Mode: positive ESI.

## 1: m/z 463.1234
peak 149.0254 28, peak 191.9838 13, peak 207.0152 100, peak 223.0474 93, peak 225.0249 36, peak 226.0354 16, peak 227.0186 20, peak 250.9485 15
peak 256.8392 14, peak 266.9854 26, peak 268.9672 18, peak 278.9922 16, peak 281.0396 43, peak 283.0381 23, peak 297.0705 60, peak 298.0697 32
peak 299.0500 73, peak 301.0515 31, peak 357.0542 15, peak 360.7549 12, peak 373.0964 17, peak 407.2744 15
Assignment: Candidate ion formulas, none certain: C18H27N2O8S2+, score 0.10. Observed at 6.8 min.

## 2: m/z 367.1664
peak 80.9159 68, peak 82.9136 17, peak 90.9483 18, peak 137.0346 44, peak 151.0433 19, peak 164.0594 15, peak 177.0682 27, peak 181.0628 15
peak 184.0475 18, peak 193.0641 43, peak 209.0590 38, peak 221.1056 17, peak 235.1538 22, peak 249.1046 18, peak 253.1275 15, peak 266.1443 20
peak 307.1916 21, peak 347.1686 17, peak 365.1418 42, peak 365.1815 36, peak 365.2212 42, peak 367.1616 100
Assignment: Neutral losses: C6H10O4 to 221.1056. Observed at 9.3 min.

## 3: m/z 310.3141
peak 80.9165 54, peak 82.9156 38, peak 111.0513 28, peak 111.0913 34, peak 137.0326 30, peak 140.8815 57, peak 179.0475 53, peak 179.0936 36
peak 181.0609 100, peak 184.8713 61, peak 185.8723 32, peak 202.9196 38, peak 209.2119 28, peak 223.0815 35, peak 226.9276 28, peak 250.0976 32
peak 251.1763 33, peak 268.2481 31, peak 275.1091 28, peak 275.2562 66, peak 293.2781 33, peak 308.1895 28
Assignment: Unknown. Observed at 9.0 min.

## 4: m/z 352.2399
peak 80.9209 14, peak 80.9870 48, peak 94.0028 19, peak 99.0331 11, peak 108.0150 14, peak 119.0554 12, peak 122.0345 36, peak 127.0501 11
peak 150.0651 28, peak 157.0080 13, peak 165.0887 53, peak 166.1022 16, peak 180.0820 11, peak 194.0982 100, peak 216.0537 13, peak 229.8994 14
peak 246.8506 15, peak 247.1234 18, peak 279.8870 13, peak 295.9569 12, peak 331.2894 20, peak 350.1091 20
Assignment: Fragments with one fitting formula: 127.0501 C5H7N2O2+, 122.0345 C5H4N3O+. Observed at 6.4 min.

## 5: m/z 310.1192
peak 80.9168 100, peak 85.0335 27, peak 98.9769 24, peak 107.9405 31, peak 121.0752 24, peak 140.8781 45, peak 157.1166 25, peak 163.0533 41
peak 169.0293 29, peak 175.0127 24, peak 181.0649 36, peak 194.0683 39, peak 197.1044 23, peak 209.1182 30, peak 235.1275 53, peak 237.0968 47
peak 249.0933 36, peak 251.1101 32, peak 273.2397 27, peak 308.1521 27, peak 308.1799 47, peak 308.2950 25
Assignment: Fragments with one fitting formula: 121.0752 C7H9N2+. Observed at 9.2 min.

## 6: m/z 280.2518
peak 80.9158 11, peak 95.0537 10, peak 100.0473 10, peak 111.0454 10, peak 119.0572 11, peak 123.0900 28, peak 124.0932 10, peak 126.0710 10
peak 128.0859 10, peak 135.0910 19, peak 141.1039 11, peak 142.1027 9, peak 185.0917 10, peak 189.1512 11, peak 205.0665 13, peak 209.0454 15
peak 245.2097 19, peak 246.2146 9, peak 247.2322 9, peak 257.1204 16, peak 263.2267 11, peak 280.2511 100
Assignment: Unassigned. Observed at 6.6 min.

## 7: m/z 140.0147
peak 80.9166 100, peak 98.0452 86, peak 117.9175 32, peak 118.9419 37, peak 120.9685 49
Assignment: Likely inorganic or metal-containing ion. Estimated probability 0.65. Observed at 6.8 min.

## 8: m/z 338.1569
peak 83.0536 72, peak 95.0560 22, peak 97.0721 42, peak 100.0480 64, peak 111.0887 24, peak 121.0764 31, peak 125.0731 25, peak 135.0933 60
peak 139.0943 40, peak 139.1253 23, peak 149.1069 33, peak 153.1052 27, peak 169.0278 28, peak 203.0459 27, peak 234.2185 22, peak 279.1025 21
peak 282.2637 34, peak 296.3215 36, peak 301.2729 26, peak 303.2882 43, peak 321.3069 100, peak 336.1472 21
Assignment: Fragments with one fitting formula: 149.1069 C9H13N2+, 121.0764 C7H9N2+. Observed at 9.6 min.

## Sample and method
Mass spectrometer: maXis
Run type: blank
Data set: 20200205 FecalKit LCMS Evaluation
Accession: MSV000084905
